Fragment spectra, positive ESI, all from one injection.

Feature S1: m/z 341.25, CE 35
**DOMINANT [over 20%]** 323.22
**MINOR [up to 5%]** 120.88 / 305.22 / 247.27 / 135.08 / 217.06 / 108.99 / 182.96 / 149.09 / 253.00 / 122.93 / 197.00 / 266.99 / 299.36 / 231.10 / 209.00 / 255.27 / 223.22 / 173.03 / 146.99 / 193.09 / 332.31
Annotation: Ion formula probably C23H33O2+. This spectrum alone may not be enough to confirm it. Retention 3757 s.

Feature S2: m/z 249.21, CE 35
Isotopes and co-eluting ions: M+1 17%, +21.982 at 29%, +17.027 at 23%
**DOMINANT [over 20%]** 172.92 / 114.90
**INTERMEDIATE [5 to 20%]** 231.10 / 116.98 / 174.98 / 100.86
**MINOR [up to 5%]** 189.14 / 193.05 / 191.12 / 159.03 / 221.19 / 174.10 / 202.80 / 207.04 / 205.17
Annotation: Ion formula probably C13H29O4+. This spectrum alone may not be enough to confirm it. Retention 3760 s.

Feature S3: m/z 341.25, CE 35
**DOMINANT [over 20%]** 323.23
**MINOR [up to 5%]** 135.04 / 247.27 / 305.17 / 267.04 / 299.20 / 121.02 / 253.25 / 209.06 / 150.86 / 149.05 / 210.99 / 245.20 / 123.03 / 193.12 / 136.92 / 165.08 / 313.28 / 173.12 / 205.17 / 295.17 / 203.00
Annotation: Ion formula probably C23H33O2+. This spectrum alone may not be enough to confirm it. (p = 0.78). Retention 3761 s.

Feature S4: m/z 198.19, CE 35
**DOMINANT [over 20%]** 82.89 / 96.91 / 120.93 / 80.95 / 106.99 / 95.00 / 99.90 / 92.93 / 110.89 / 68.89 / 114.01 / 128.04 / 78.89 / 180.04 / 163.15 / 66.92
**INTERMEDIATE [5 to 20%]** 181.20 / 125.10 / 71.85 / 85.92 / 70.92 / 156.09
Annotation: Ion formula probably C12H24NO+. This spectrum alone may not be enough to confirm it. Retention 3763 s.

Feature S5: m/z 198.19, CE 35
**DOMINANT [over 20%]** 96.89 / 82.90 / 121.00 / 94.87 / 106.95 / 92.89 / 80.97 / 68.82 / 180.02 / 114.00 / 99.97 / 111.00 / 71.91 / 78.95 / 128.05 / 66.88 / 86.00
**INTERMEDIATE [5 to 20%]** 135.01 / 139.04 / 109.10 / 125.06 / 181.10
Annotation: Ion formula probably C12H24NO+. This spectrum alone may not be enough to confirm it. Retention 3774 s.

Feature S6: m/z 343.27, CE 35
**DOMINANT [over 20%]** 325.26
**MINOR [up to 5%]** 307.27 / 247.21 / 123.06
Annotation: Ion formula probably C20H39O2S+. This spectrum alone may not be enough to confirm it. Retention 3777 s.

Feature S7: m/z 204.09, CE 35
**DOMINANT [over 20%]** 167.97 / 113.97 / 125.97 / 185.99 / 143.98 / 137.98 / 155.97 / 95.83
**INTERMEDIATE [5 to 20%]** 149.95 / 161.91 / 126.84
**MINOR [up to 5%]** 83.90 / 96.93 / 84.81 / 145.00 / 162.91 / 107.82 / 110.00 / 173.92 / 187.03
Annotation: Ion formula probably C8H14NO5+. This spectrum alone may not be enough to confirm it. Retention 3778 s.

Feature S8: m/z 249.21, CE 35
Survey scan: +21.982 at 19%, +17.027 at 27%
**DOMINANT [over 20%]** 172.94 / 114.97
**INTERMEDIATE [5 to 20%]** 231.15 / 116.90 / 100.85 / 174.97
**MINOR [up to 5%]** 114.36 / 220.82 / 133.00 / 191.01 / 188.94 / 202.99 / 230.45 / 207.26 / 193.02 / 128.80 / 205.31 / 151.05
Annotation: Ion formula probably C13H29O4+. This spectrum alone may not be enough to confirm it. Retention 3785 s.

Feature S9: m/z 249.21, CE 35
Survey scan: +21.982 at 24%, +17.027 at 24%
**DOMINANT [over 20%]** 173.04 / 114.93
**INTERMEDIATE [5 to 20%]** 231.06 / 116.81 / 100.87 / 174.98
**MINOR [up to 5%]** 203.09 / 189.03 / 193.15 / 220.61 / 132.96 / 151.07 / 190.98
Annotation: Ion formula probably C13H29O4+. This spectrum alone may not be enough to confirm it. Retention 3788 s.

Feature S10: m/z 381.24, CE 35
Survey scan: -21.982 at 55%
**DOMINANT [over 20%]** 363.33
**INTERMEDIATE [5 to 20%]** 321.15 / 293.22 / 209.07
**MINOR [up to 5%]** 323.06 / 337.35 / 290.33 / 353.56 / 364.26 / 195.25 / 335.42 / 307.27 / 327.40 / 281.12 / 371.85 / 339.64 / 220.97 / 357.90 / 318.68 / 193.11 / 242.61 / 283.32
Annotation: Ion formula probably C25H33O3+. This spectrum alone may not be enough to confirm it. Retention 3788 s.

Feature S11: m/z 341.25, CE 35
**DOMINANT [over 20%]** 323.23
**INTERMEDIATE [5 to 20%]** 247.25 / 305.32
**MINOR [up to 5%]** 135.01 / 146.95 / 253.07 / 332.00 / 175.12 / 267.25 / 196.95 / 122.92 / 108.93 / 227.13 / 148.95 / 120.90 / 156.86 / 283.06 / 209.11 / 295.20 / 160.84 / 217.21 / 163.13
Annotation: Ion formula probably C23H33O2+. This spectrum alone may not be enough to confirm it. (p = 0.76). Retention 3791 s.

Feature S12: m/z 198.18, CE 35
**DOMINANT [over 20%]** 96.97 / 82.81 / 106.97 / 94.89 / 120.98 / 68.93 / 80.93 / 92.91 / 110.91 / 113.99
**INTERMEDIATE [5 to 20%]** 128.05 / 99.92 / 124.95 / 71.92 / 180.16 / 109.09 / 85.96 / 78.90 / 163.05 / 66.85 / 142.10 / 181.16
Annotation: Ion formula probably C12H24NO+. This spectrum alone may not be enough to confirm it. Retention 3795 s.

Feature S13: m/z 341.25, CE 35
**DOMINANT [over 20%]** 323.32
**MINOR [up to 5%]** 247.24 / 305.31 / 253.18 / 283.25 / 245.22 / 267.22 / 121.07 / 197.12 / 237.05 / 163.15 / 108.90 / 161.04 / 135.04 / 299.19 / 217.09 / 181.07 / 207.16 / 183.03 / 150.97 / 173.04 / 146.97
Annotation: Ion formula probably C23H33O2+. This spectrum alone may not be enough to confirm it. Retention 3796 s.

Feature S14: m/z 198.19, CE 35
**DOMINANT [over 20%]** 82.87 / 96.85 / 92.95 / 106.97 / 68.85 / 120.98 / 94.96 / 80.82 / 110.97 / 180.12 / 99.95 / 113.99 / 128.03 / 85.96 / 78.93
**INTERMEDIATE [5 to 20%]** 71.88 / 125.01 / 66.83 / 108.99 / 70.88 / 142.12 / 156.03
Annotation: Ion formula probably C12H24NO+. This spectrum alone may not be enough to confirm it. Retention 3803 s.

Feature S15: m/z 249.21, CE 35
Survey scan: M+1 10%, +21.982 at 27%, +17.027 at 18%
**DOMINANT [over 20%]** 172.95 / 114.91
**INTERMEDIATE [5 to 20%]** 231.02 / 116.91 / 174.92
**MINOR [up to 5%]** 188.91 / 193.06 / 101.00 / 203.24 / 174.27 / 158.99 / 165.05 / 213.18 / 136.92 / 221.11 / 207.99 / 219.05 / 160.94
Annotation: Ion formula probably C13H29O4+. This spectrum alone may not be enough to confirm it. Retention 3809 s.

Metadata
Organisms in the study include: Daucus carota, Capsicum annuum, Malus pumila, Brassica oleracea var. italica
Instrument: LTQ-FT (Thermo Fisher Scientific)
Run details: tissue: flesh of fruit; organism: Vitis sp.; isolate: KDRI2022_SE62_KP007
Study: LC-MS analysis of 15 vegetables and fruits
